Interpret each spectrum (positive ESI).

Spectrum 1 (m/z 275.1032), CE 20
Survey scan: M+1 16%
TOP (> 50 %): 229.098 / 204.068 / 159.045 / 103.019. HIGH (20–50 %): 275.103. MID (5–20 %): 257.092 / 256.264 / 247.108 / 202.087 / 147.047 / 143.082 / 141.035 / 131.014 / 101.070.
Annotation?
Precursor loses H2O to 257.092, CO to 247.108, CH2O2 to 229.098. Small ions: 101.070 C4H9N2O+. It comes off at 9.6 min.

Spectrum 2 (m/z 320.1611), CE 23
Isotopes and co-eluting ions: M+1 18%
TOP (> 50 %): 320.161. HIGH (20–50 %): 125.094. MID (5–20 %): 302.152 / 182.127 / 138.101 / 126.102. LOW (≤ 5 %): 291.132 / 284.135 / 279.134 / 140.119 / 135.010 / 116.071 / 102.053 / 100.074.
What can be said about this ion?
Unassigned. It comes off at 9.6 min.

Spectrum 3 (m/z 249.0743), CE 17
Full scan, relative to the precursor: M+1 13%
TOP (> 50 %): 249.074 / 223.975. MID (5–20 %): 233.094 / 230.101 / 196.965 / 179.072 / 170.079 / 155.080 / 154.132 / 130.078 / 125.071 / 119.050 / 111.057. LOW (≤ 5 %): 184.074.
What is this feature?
Small ions: 170.079 C8H12NO3+, 155.080 C7H11N2O2+. It comes off at 9.6 min.

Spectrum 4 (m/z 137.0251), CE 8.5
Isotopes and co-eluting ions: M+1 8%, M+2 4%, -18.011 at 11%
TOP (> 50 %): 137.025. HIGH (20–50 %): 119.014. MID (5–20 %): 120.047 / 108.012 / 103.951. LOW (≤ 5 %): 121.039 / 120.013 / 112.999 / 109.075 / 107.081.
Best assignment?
Precursor loses H2O to 119.014. It comes off at 9.7 min.

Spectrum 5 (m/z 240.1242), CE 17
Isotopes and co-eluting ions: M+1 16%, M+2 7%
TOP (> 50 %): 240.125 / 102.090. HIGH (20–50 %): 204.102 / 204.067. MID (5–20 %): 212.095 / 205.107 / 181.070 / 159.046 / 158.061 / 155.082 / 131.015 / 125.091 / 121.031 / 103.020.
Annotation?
Precursor loses 2 H2O to 204.102. Small ions: 102.090 C5H12NO+. It comes off at 9.7 min.

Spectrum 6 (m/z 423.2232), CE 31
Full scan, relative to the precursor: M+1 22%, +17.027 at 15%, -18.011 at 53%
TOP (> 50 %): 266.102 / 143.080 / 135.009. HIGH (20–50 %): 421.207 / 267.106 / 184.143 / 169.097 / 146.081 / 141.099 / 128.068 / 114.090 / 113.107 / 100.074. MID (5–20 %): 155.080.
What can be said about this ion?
Small ions: 155.080 C7H11N2O2+, 143.080 C6H11N2O2+, 114.090 C6H12NO+, 100.074 C5H10NO+. It comes off at 9.7 min.

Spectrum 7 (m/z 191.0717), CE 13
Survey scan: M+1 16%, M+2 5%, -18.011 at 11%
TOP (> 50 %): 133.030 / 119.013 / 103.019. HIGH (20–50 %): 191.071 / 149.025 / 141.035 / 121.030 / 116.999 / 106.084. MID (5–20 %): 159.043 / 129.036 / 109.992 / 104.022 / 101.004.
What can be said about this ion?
Precursor loses C3H6 to 149.025. It comes off at 9.7 min.

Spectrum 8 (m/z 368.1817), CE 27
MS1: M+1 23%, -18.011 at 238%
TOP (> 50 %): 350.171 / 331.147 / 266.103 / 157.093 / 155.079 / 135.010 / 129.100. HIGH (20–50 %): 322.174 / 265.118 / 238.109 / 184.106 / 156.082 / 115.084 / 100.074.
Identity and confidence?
Precursor loses H2O to 350.171. It comes off at 9.7 min.

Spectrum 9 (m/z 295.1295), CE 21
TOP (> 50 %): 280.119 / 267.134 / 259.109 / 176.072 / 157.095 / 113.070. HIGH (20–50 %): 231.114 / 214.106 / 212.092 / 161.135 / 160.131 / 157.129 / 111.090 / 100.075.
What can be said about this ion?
Precursor loses CO to 267.134, 2 H2O to 259.109, CH2O2 + H2O to 231.114. Small ions: 113.070 C5H9N2O+. It comes off at 9.7 min.

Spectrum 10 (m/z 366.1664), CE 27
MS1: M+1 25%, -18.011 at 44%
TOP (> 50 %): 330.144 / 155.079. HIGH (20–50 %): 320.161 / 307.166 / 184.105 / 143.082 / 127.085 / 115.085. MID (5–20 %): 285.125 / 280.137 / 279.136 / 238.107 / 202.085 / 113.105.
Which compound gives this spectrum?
Precursor loses 2 H2O to 330.144, CH2O2 to 320.161. Small ions: 115.085 C5H11N2O+. It comes off at 9.7 min.

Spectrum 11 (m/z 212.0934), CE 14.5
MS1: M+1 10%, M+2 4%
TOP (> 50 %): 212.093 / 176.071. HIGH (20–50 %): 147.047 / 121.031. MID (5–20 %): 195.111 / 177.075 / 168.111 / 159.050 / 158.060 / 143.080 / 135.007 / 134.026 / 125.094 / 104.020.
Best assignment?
Precursor loses 2 H2O to 176.071, C3H9NO2 to 121.031. It comes off at 9.8 min.

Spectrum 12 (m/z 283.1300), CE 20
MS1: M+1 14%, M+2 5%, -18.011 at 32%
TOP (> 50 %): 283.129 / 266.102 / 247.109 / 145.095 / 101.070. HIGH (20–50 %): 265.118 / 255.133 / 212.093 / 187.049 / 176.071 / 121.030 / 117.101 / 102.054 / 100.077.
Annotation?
Peaks explained: 247.109 C10H19N2O3S+, 145.095 C6H13N2O2+. Ion C10H23N2O5S+, likely [M+H]+ of C10H22N2O5S; structure open. It comes off at 9.8 min.

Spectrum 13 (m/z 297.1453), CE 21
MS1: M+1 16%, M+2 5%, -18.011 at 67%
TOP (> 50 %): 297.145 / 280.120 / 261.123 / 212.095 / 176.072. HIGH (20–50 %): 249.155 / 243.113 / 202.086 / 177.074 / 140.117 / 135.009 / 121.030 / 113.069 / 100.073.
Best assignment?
Precursor loses 2 H2O to 261.123, 3 H2O to 243.113. It comes off at 9.8 min.

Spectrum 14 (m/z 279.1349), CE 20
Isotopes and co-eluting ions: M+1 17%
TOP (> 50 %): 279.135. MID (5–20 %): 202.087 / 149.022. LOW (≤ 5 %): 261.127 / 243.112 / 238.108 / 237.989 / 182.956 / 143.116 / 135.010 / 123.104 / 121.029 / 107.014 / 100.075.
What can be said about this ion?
No annotation. It comes off at 9.8 min.

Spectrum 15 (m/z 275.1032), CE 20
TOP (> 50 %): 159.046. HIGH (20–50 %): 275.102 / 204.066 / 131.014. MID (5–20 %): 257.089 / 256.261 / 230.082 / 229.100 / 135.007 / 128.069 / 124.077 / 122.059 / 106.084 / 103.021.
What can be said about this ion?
Small ions: 122.059 C7H8NO+. It comes off at 9.8 min.

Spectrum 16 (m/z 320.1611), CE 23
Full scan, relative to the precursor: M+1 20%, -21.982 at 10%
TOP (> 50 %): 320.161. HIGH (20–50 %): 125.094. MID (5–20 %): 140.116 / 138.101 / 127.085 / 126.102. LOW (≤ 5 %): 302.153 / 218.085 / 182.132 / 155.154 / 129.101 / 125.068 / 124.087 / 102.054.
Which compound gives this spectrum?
Tentative formulas, best first: C13H26N3O4S+, score 0.81. Top candidate: [M+H]+ of C13H25N3O4S. Small ions: 140.116 C7H14N3+, 138.101 C7H12N3+, 127.085 C6H11N2O+, 126.102 C6H12N3+, 102.054 C4H8NO2+. It comes off at 9.8 min.

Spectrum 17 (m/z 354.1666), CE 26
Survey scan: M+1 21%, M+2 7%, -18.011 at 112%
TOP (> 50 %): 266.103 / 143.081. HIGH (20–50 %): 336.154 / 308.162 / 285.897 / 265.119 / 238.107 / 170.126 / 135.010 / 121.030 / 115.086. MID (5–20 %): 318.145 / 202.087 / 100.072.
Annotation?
Precursor loses 2 H2O to 318.145, CH2O2 to 308.162. Small ions: 115.086 C5H11N2O+. It comes off at 9.8 min.

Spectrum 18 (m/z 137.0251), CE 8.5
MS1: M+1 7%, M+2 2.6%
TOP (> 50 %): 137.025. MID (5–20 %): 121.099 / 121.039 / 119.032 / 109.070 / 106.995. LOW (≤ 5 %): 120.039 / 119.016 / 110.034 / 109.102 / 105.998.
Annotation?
Precursor loses H2O to 119.016. It comes off at 9.8 min.

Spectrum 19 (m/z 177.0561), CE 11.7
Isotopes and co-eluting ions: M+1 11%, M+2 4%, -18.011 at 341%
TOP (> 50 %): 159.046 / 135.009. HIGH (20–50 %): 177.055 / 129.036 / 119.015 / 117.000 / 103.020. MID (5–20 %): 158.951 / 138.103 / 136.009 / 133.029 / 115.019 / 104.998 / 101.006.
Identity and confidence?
Probably not a sample metabolite as such: aluminium adduct ion, AlC5H12NO4+. It comes off at 9.9 min.

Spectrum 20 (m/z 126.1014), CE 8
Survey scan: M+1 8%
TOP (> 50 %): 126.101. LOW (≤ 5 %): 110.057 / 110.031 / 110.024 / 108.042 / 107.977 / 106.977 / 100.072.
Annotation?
The ion is C6H12N3+. This scan alone may not settle the call. It comes off at 9.9 min.

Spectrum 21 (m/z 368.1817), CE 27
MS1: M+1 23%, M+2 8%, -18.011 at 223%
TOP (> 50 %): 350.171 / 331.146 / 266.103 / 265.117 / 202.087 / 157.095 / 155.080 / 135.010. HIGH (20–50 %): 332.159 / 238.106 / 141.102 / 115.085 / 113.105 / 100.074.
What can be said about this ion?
Precursor loses H2O to 350.171. Small ions: 157.095 C7H13N2O2+, 155.080 C7H11N2O2+. It comes off at 9.9 min.

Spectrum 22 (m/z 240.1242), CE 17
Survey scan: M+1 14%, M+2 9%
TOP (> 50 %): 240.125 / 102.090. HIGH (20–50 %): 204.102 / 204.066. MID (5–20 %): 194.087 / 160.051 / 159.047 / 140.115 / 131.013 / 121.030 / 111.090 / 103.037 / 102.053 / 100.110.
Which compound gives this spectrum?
Precursor loses 2 H2O to 204.102. Small ions: 102.090 C5H12NO+. It comes off at 9.9 min.

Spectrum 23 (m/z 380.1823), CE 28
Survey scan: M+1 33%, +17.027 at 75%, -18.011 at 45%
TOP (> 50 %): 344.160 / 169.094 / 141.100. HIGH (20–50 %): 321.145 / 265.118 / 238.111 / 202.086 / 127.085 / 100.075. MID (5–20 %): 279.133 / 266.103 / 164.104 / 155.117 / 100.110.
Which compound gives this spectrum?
Precursor loses 2 H2O to 344.160. Small ions: 100.075 C5H10NO+. It comes off at 9.9 min.

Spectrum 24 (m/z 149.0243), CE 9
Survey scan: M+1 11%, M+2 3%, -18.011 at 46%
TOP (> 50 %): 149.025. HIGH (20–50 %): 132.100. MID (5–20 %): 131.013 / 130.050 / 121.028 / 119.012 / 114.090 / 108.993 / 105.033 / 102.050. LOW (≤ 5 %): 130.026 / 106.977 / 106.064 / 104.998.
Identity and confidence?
Precursor loses H2O to 131.013, CO to 121.028, C3H6 to 106.977. It comes off at 9.9 min.

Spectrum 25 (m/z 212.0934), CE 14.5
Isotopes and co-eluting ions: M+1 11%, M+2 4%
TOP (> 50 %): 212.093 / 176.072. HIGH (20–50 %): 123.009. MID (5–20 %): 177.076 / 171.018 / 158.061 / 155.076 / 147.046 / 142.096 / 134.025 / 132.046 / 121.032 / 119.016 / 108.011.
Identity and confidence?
Tentative formulas, best first: C7H18NO4S+, score 0.30. Precursor loses 2 H2O to 176.072, 3 H2O to 158.061. It comes off at 10.0 min.

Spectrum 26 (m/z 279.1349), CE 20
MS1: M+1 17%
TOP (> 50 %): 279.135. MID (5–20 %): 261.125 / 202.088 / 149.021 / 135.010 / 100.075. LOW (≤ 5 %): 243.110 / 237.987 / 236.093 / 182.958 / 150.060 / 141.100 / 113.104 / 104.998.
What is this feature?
Tentative formulas, best first: C11H23N2O4S+, score 0.78. Top candidate: [M+H]+ of C11H22N2O4S. If C11H23N2O4S+: peaks explained: 261.125 C11H21N2O3S+, 202.088 C9H16NO2S+, 149.021 C8H5O3+, 135.010 C4H7O3S+. Precursor loses H2O to 261.125. It comes off at 10.0 min.

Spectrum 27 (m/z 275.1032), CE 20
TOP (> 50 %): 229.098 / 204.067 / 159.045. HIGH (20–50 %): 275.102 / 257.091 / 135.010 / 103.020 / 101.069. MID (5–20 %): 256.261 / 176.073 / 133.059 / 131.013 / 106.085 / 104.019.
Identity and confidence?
Precursor loses CH2O2 to 229.098. Small ions: 106.085 C4H12NO2+. It comes off at 10.0 min.

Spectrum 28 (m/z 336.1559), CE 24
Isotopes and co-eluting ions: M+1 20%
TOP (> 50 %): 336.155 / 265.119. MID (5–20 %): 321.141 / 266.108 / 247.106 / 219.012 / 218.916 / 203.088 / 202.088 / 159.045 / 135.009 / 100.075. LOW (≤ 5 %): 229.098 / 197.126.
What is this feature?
Tentative formulas, best first: C13H26N3O5S+, score 0.13. Small ions: 100.075 C5H10NO+. It comes off at 10.0 min.

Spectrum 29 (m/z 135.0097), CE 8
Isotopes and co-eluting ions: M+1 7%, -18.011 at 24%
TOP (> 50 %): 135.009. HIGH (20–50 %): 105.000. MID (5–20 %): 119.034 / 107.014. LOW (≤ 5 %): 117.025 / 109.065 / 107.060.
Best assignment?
Precursor loses CO to 107.014, CH2O to 105.000. It comes off at 10.0 min.

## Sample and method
Organism: Homo sapiens
Instrument: Agilent 6550 QTOF
Sample metadata: material: follicular fluid; method: HILIC positive mode; sample source: Follicular fluid; fertility status: Control
Data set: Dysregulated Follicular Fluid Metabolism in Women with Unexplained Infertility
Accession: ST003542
